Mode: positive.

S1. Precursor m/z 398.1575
m/z=115.9615 rel=33, m/z=131.9747 rel=12, m/z=133.9726 rel=26, m/z=146.0807 rel=23, m/z=172.0967 rel=49 annotation=C8H14NO3+,
m/z=173.0992 rel=15, m/z=210.0382 rel=191 annotation=C13H8NS+ (piece *C1=Nc2ccccc2Sc2ccccc21), m/z=211.0381 rel=39, m/z=212.0303 rel=11, m/z=219.0976 rel=12,
m/z=221.1079 rel=419 annotation=C15H13N2+, m/z=222.1113 rel=69, m/z=227.0639 rel=11, m/z=236.0538 rel=12, m/z=247.1228 rel=94 annotation=C17H15N2+,
m/z=247.9251 rel=14, m/z=248.1262 rel=27, m/z=253.0800 rel=999 annotation=C15H13N2S+, m/z=254.0424 rel=11, m/z=254.0828 rel=128,
m/z=255.0783 rel=47, m/z=256.0769 rel=12, m/z=279.0941 rel=339, m/z=280.1012 rel=48 annotation=C14H18NO3S+, m/z=339.2233 rel=18,
m/z=353.9502 rel=14, m/z=373.9661 rel=17, m/z=398.1531 rel=133 annotation=precursor
ID: [M+H]+ of C21H23N3O3S, probably O=C(O)COCCN1CCN(C2=Nc3ccccc3Sc3ccccc32)CC1. Likely class: Benzothiazepines. Eluted at 2.9 min.
Chance of each structure for C21H23N3O3S [M+H]+: O=C(O)COCCN1CCN(C2=Nc3ccccc3Sc3ccccc32)CC1: 0.73; something else: 0.27

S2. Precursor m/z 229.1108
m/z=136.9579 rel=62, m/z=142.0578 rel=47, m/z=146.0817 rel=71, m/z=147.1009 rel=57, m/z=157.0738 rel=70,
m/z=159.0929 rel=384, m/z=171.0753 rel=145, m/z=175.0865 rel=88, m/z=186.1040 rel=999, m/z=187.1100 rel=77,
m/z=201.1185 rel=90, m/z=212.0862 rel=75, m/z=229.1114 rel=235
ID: Ion formula probably C12H13N4O+. The call may need more than this one scan. Eluted at 3.0 min.

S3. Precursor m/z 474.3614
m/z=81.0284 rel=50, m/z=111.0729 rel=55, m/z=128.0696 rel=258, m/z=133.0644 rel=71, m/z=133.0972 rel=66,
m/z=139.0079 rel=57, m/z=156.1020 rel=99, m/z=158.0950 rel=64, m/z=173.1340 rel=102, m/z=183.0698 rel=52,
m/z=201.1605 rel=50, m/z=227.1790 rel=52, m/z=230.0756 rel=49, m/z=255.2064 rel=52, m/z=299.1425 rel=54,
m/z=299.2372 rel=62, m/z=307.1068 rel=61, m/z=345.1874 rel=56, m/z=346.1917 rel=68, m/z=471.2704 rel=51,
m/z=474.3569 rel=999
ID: The ion is C29H48NO4+. This scan alone may not settle the call. Eluted at 3.0 min.

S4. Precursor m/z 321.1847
m/z=83.0876 rel=39, m/z=96.0797 rel=27, m/z=108.0814 rel=999 annotation=C7H10N+, m/z=109.0841 rel=66, m/z=110.9757 rel=30,
m/z=116.1074 rel=29, m/z=122.0938 rel=48, m/z=126.0754 rel=32, m/z=126.0925 rel=178, m/z=135.0660 rel=55 annotation=C5H11O4+,
m/z=136.0468 rel=57, m/z=136.0772 rel=659, m/z=137.0758 rel=107, m/z=150.0921 rel=789 annotation=C9H12NO+, m/z=151.0944 rel=46,
m/z=168.1011 rel=396 annotation=C9H14NO2+, m/z=169.1042 rel=62, m/z=178.0882 rel=220, m/z=179.0910 rel=28, m/z=196.0960 rel=250 annotation=C10H14NO3+,
m/z=197.1028 rel=69, m/z=203.0555 rel=25, m/z=215.9662 rel=27, m/z=216.0880 rel=24, m/z=230.8932 rel=27,
m/z=233.1640 rel=96, m/z=252.7843 rel=28, m/z=261.1662 rel=47, m/z=275.1645 rel=36, m/z=276.1898 rel=28,
m/z=285.1613 rel=51, m/z=299.0637 rel=31, m/z=303.1737 rel=28, m/z=319.1997 rel=61
ID: Ion C17H25N2O4+, likely [M+H]+ of C17H24N2O4; structure open. This scan alone may not settle the call. Eluted at 3.1 min.

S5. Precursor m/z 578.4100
m/z=87.0448 rel=30 annotation=C4H7O2+, m/z=89.0596 rel=91, m/z=114.0922 rel=44 annotation=C6H12NO+, m/z=129.0567 rel=36 annotation=C9H7N+•, m/z=133.0864 rel=207,
m/z=144.0745 rel=50, m/z=145.0503 rel=31 annotation=C6H9O4+, m/z=147.1173 rel=33 annotation=C11H15+, m/z=161.1361 rel=28, m/z=177.1142 rel=228,
m/z=188.1081 rel=31, m/z=221.1359 rel=42, m/z=229.0451 rel=30, m/z=230.0437 rel=27, m/z=233.0756 rel=40,
m/z=240.1134 rel=34, m/z=255.2104 rel=310 annotation=C19H27+, m/z=256.2198 rel=67, m/z=273.2202 rel=50, m/z=283.1771 rel=67 annotation=C15H25NO4+•,
m/z=331.1680 rel=32, m/z=358.2215 rel=29, m/z=398.3430 rel=53 annotation=C27H44NO+, m/z=399.3451 rel=29, m/z=435.2801 rel=57,
m/z=560.3054 rel=28, m/z=560.3348 rel=29, m/z=560.3878 rel=148, m/z=561.4019 rel=59 annotation=C33H55NO6+•, m/z=562.4023 rel=43,
m/z=564.2281 rel=26, m/z=578.4041 rel=999 annotation=precursor
ID: Ion C33H56NO7+, likely [M+H]+ of C33H55NO7; structure open. This scan alone may not settle the call. Eluted at 3.2 min.
Chance of each structure for C33H55NO7 [M+H]+: Capsicastrine, CC1CCC(C(C)C2C(O)CC3C4CC=C5CC(OC6OC(CO)C(O)C(O)C6O)CCC5(C)C4CCC32C)NC1: 0.15; CC1CCC2(NC1)OC1CC3C4CCC5CC(OC6OC(CO)C(O)C(O)C6O)CCC5(C)C4CCC3(C)C1C2C: 0.11; CC1CCC2C(C)C3CCC4C(CC5C4CC(O)C4CC(OC6OC(CO)C(O)C(O)C6O)CCC45C)C3CN2C1: 0.09; CC1CCC(C(C)(O)C2CC3C4CC=C5CC(OC6OC(CO)C(O)C(O)C6O)CCC5(C)C4CCC3(C)C2)NC1: 0.03; something else: 0.62

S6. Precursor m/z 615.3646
m/z=89.0604 rel=360 annotation=C4H9O2+, m/z=90.0651 rel=99, m/z=117.0892 rel=50, m/z=131.0692 rel=119, m/z=133.0855 rel=999 annotation=C6H13O3+,
m/z=134.0907 rel=89, m/z=144.0760 rel=56, m/z=166.0890 rel=105, m/z=177.1135 rel=750, m/z=221.1379 rel=186 annotation=C10H21O5+,
m/z=239.1171 rel=52, m/z=265.1642 rel=72 annotation=C12H25O6+, m/z=283.1756 rel=140 annotation=C12H27O7+, m/z=287.1472 rel=117, m/z=309.1909 rel=56 annotation=C14H29O7+,
m/z=325.0654 rel=57, m/z=332.1766 rel=51, m/z=334.1457 rel=57, m/z=347.1678 rel=52, m/z=397.0745 rel=48,
m/z=419.2155 rel=54, m/z=463.2469 rel=52, m/z=479.2498 rel=50, m/z=507.2790 rel=55, m/z=523.2582 rel=67,
m/z=569.3116 rel=49, m/z=595.3173 rel=73, m/z=611.3265 rel=54, m/z=613.3354 rel=69
ID: Ion formula probably C28H55O14+. The call may need more than this one scan. Eluted at 3.3 min.

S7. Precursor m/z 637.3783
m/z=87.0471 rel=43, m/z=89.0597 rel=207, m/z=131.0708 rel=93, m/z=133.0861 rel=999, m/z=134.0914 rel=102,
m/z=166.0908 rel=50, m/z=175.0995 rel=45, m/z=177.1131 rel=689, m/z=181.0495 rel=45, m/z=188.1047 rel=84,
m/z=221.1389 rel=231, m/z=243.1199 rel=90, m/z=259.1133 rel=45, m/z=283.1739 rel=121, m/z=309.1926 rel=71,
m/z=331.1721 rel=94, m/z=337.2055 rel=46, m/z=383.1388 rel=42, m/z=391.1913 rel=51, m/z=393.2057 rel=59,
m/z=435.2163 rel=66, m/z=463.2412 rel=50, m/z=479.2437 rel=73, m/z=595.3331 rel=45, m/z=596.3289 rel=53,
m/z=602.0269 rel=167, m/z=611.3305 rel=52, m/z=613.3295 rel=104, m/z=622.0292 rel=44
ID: Low-mass fragments fit 133.0861 C6H13O3+, 131.0708 C6H11O3+, 89.0597 C4H9O2+. No confident formula. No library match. Eluted at 3.4 min.

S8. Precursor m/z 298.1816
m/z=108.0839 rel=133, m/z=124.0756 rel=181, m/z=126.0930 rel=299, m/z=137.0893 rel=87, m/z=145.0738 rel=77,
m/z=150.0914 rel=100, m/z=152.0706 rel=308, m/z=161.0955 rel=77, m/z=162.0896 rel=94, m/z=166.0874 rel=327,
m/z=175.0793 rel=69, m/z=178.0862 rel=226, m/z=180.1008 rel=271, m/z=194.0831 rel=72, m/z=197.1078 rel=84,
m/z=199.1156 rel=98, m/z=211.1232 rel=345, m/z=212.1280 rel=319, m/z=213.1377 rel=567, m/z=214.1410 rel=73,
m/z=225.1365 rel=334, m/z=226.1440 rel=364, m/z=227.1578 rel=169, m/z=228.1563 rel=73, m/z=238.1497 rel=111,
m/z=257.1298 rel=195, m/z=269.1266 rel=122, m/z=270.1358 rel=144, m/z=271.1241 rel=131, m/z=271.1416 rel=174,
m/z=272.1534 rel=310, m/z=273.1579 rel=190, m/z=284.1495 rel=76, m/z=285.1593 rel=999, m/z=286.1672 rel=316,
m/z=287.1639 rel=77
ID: Low-mass fragments fit 152.0706 C8H10NO2+, 150.0914 C9H12NO+, 124.0756 C7H10NO+. No confident formula. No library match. Eluted at 3.4 min.

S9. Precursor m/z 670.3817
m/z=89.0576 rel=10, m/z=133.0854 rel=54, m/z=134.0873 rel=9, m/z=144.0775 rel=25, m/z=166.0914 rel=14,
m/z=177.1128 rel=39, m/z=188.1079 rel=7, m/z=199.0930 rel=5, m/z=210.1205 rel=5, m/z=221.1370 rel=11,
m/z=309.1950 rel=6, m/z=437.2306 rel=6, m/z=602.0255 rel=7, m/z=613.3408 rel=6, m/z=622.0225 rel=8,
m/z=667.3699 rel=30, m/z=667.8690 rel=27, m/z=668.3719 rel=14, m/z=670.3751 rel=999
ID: Ion formula probably C32H57NNaO12+. Another ion of the same compound would help confirm this. Eluted at 3.4 min.

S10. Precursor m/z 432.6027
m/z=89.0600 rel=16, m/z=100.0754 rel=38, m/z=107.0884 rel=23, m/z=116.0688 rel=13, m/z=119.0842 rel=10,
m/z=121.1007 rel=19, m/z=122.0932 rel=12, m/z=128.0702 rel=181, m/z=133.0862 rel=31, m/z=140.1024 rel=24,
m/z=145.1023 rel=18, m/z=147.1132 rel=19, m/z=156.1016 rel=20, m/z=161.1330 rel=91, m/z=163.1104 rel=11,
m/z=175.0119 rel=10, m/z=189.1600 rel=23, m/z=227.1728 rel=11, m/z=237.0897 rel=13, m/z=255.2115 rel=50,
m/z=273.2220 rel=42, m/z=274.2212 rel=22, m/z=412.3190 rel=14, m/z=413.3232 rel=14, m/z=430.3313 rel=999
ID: Low-mass fragments fit 161.1330 C12H17+, 128.0702 C6H10NO2+. No confident formula. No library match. Eluted at 3.4 min.

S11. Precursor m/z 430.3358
m/z=89.0599 rel=21, m/z=95.0841 rel=10, m/z=100.0760 rel=52 annotation=C5H10NO+, m/z=105.0690 rel=12 annotation=C8H9+, m/z=107.0856 rel=14 annotation=C8H11+,
m/z=109.0946 rel=10, m/z=110.0952 rel=13, m/z=112.0775 rel=14, m/z=119.0871 rel=29, m/z=121.0658 rel=12 annotation=C8H9O+,
m/z=128.0708 rel=281 annotation=C6H10NO2+, m/z=129.0759 rel=21, m/z=133.0986 rel=14, m/z=135.0862 rel=10, m/z=140.1085 rel=28,
m/z=145.0459 rel=15, m/z=145.0986 rel=11, m/z=147.1140 rel=15, m/z=148.1262 rel=11, m/z=149.1337 rel=21,
m/z=152.0737 rel=13, m/z=156.1007 rel=36, m/z=159.1022 rel=10, m/z=161.1325 rel=61 annotation=C12H17+, m/z=163.1103 rel=15,
m/z=173.1344 rel=11, m/z=194.0821 rel=10, m/z=255.2107 rel=59 annotation=C19H27+, m/z=256.2148 rel=11, m/z=273.2180 rel=69,
m/z=274.2201 rel=24, m/z=309.1690 rel=9, m/z=377.0201 rel=11, m/z=383.2866 rel=9, m/z=412.3205 rel=14 annotation=C27H42NO2+ (H2O lost),
m/z=430.3316 rel=999 annotation=precursor
ID: Ion formula probably C27H44NO3+. This scan alone may not settle the call. Eluted at 3.4 min.

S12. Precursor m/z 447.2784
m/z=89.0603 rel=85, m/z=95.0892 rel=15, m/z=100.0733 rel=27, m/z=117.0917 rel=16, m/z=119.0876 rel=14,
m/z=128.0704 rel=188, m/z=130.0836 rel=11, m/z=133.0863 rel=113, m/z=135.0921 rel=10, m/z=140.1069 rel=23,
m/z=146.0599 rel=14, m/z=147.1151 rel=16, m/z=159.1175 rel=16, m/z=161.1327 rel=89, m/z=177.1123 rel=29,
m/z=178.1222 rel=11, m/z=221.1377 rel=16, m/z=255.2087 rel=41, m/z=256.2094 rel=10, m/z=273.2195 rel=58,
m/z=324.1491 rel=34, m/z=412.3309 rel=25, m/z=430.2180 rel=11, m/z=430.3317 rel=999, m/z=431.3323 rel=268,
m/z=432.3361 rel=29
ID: Low-mass fragments fit 161.1327 C12H17+, 133.0863 C6H13O3+, 128.0704 C6H10NO2+, 89.0603 C4H9O2+. No confident formula. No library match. Eluted at 3.5 min.

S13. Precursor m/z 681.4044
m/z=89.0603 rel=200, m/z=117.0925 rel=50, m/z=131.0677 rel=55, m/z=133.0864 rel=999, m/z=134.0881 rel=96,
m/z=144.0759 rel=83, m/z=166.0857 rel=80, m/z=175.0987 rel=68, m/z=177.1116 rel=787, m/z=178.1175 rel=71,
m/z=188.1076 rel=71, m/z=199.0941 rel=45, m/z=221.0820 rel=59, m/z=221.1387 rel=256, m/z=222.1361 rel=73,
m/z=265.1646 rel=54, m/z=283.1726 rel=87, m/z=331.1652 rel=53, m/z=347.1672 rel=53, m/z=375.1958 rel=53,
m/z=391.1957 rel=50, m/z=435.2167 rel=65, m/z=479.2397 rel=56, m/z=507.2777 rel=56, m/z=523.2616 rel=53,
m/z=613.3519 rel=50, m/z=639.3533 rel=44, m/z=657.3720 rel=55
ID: Low-mass fragments fit 133.0864 C6H13O3+, 89.0603 C4H9O2+. No confident formula. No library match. Eluted at 3.5 min.

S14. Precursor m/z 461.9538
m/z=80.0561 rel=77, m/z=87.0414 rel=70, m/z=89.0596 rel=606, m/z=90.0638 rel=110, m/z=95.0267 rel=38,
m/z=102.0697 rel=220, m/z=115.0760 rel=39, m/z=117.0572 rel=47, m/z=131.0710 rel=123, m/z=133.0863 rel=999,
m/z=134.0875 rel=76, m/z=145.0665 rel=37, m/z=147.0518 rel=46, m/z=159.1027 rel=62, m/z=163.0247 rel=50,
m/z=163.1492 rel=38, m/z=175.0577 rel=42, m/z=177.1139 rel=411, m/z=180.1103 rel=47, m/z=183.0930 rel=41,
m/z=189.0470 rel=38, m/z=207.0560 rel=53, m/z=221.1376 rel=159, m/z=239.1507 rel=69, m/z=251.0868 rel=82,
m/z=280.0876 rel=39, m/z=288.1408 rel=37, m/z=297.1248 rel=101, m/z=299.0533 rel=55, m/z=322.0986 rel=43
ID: Low-mass fragments fit 133.0863 C6H13O3+, 89.0596 C4H9O2+. No confident formula. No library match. Eluted at 3.5 min.

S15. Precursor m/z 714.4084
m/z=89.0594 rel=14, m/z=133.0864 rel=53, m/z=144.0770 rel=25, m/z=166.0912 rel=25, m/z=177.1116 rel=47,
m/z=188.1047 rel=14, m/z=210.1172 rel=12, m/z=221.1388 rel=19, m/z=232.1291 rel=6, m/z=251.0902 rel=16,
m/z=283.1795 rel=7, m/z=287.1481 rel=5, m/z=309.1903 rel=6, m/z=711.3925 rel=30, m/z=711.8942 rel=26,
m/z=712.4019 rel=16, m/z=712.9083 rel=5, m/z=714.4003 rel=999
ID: Low-mass fragments fit 144.0770 C5H10N3O2+, 133.0864 C6H13O3+, 89.0594 C4H9O2+. No confident formula. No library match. Eluted at 3.5 min.

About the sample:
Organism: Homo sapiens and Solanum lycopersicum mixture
Mass spectrometer: maXis
Extract: 70/30 methanol/water, SPE Oasis HLB
Serum percent: 50
Material: mixture of human serum (NIST SRM 1950), human fecal extracts and tomato seedling extract
Title: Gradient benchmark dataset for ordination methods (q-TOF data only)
